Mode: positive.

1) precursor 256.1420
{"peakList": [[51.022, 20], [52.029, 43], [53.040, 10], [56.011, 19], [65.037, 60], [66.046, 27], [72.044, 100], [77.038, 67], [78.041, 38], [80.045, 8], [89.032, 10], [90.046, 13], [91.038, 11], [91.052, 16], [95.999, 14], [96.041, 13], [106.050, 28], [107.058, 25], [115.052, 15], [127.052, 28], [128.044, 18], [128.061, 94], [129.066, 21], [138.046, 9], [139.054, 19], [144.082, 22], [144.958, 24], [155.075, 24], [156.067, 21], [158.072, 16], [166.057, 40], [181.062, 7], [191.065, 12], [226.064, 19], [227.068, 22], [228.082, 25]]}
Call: Fragments with one fitting formula: 91.038 C3H7O3+, 72.044 C3H6NO+, 53.040 C4H5+. Retention 106 s.

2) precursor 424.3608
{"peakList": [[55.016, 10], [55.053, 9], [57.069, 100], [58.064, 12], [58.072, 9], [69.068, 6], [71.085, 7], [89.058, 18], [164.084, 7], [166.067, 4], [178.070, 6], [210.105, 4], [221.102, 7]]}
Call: [M+NH4]+ of C22H46O6; probably Laureth-5, CCCCCCCCCCCCOCCOCCOCCOCCOCCO or a near isomer. Retention 129 s.
Ranked candidates for C22H46O6 [M+NH4]+: Laureth-5, CCCCCCCCCCCCOCCOCCOCCOCCOCCO: 0.81 | none of these: 0.19
Peak formulas, by exact mass: 55.016 C3H3O+ | 55.053 C4H7+ | 57.069 C4H9+ | 69.068 C5H9+ | 71.085 C5H11+

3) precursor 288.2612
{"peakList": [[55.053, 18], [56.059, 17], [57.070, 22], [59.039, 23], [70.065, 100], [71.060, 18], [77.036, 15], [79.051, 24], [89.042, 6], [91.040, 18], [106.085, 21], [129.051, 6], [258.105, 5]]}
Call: Fragments with one fitting formula: 106.085 C4H12NO2+, 71.060 C3H7N2+, 70.065 C4H8N+, 57.070 C4H9+, 55.053 C4H7+. Retention 128 s.

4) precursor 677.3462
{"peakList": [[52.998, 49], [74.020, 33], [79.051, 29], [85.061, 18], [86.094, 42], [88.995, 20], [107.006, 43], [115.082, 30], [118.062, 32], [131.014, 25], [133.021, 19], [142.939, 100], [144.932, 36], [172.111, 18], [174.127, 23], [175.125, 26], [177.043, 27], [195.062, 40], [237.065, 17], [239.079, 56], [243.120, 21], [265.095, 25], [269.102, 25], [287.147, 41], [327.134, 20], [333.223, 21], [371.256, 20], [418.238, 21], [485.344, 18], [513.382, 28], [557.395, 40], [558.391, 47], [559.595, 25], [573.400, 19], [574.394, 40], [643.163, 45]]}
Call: Best ion formula, uncertain: C32H54KN4O9+. Another ion of the same compound would help confirm this. Retention 136 s.
Peak formulas, by exact mass: 142.939 C2KO5+ | 172.111 C12H14N+ | 174.127 C12H16N+ | 557.395 C28H53N4O7+

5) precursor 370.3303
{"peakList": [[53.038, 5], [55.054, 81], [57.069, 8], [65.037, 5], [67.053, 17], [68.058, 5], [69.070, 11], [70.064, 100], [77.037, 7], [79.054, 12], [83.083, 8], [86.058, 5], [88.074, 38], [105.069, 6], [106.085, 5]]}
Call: Likely the lipid FA 18:1 amide of diethanolamine (C22H43NO3, [M+H]+). Retention 160 s.
Peak formulas, by exact mass: 53.038 C4H5+ | 55.054 C4H7+ | 57.069 C4H9+ | 65.037 C5H5+ | 67.053 C5H7+ | 69.070 C5H9+ | 70.064 C4H8N+ | 77.037 C6H5+ | 79.054 C6H7+ | 86.058 C4H8NO+ | 88.074 C4H10NO+ | 105.069 C8H9+ | 106.085 C4H12NO2+

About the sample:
Organism or sample type: Antarctic bacteria
Mass spectrometer: Agilent QTOF
Treatment: sodium nitroprusside (SNP)
Medium: ES
Dataset: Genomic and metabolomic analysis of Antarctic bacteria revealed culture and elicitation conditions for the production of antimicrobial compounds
